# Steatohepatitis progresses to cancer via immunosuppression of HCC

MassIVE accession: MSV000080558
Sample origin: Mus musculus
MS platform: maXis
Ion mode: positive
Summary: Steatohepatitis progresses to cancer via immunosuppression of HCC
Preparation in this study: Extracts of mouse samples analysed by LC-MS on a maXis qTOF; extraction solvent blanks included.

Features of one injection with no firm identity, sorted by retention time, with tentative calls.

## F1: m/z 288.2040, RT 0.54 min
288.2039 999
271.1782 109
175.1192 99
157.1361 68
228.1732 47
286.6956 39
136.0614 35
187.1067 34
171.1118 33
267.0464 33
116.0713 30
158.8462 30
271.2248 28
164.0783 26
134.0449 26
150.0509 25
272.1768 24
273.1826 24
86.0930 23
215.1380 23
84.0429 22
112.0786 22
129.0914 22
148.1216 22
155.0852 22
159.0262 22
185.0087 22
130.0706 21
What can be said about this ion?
Ion formula probably C12H26N5O3+. A better scan would help confirm this.

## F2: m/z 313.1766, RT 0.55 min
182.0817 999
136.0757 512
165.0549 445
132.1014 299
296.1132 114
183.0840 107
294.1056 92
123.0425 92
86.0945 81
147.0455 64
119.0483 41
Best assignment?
Formula candidates: C15H25N2O5+ (50% of fragment height).

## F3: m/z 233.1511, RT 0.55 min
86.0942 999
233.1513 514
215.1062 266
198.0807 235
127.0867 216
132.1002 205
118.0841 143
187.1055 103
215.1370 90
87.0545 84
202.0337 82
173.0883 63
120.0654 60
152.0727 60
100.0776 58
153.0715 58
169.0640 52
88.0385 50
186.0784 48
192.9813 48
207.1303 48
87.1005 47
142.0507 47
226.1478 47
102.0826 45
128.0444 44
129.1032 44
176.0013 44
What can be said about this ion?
Small ions: 120.0654 C4H10NO3+.

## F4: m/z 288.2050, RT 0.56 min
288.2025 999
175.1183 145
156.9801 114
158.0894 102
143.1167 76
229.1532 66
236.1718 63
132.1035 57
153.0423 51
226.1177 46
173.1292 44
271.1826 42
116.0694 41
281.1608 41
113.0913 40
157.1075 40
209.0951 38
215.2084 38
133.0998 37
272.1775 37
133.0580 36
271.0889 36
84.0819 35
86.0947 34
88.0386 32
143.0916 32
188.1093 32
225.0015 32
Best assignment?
Ion formula probably C12H26N5O3+. A better scan would help confirm this.

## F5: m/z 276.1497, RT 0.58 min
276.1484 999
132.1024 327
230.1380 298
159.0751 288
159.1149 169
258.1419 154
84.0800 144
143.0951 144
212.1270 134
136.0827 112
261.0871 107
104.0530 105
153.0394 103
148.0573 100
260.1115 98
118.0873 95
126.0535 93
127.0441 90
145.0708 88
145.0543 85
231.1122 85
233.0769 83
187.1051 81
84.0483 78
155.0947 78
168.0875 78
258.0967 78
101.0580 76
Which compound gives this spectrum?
Small ions: 132.1024 C6H14NO2+, 84.0800 C5H10N+.

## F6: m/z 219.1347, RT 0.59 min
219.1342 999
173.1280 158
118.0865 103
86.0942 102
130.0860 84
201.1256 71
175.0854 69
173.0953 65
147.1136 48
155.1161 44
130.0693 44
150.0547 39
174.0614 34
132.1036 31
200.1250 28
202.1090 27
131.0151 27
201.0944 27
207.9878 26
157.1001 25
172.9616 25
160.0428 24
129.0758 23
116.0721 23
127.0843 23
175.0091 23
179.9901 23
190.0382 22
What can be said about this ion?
Composition C9H19N2O4+; not identified further.

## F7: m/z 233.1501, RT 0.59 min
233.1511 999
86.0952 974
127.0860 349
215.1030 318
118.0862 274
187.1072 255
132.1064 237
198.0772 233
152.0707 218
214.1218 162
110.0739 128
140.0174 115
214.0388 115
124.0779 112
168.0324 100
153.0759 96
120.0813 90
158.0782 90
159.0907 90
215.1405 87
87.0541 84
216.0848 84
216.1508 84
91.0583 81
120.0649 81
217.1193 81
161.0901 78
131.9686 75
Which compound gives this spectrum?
Ion formula probably C10H21N2O4+.

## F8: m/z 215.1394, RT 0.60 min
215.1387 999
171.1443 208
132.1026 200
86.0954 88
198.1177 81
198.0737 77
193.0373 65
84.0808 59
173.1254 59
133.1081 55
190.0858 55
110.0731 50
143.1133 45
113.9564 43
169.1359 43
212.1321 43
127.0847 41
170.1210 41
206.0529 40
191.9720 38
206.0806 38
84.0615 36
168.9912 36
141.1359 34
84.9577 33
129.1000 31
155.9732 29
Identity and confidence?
Composition C10H19N2O3+; not identified further. A better scan would help confirm this.

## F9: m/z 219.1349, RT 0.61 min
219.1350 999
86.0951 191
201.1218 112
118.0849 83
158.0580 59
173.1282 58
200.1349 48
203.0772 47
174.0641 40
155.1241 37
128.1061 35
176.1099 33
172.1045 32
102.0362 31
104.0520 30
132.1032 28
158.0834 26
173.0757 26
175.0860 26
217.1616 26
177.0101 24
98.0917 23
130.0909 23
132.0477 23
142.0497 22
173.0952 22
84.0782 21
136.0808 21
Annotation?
Composition C9H19N2O4+; not identified further. A better scan would help confirm this.

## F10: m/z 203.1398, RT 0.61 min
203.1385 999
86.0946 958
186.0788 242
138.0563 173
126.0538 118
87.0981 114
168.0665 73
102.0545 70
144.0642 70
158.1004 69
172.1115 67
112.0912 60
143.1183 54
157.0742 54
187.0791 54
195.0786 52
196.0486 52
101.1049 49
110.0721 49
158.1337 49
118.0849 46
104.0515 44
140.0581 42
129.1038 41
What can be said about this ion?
Ion C9H19N2O3+, likely [M+H]+ of C9H18N2O3; structure open. Some main peaks are unassigned, so the spectrum may be mixed.

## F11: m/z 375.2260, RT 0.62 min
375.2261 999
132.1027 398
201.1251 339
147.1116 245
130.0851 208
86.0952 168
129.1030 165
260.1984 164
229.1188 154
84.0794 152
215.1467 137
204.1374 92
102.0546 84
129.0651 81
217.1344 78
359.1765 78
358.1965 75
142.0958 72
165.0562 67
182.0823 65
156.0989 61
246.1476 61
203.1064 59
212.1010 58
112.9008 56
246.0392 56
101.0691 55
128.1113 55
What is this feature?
Ion formula probably C16H31N4O6+.
Assigned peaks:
- 102.0546 C4H8NO2+
- 129.0651 C5H9N2O2+
- 129.1030 C6H13N2O+
- 132.1027 C6H14NO2+
- 165.0562 C12H7N+•
- 201.1251 C12H15N3+•
- 203.1064 C13H15O2+
- 204.1374 C13H18NO+
- 217.1344 C13H17N2O+
- 229.1188 C10H17N2O4+
- 358.1965 C16H28N3O6+
- 375.2261 precursor
Possible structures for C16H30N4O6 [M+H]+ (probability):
- aspartylisoleucyllysine, CCC(C)C(NC(=O)C(N)CC(=O)O)C(=O)NC(CCCCN)C(=O)O (14%)
- aspartylleucyllysine, CC(C)CC(NC(=O)C(N)CC(=O)O)C(=O)NC(CCCCN)C(=O)O (7%)
- leucylaspartyllysine, CC(C)CC(N)C(=O)NC(CC(=O)O)C(=O)NC(CCCCN)C(=O)O (4%)
- not listed (75%)

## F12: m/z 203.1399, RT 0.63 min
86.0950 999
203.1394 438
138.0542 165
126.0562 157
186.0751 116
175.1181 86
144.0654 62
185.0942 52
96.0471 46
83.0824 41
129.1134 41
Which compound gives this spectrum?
Composition C9H19N2O3+; not identified further. A better scan would help confirm this.

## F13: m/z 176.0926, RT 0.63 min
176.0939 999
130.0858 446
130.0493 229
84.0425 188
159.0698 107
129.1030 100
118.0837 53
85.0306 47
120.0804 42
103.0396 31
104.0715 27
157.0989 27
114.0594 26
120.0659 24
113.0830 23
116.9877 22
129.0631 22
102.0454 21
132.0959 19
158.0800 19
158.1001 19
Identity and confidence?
Mass differences fit CH2O2 to 130.0858, C2H6O to 130.0493. Small ions: 130.0493 C5H8NO3+, 120.0804 C8H10N+, 120.0659 C4H10NO3+, 104.0715 C4H10NO2+, 103.0396 C4H7O3+.

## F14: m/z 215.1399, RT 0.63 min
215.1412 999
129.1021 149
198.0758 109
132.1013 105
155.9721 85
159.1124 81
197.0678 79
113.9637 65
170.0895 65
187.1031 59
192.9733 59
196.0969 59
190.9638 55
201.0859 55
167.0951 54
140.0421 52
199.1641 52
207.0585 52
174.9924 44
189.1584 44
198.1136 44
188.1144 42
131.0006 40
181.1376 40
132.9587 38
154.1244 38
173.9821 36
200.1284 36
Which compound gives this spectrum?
Mass differences fit NH3 to 198.1136.

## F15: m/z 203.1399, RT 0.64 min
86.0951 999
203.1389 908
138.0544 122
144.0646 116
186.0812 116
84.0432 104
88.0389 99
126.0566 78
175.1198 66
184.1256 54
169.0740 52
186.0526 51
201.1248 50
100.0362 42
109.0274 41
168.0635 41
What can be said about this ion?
Composition C9H19N2O3+; not identified further.
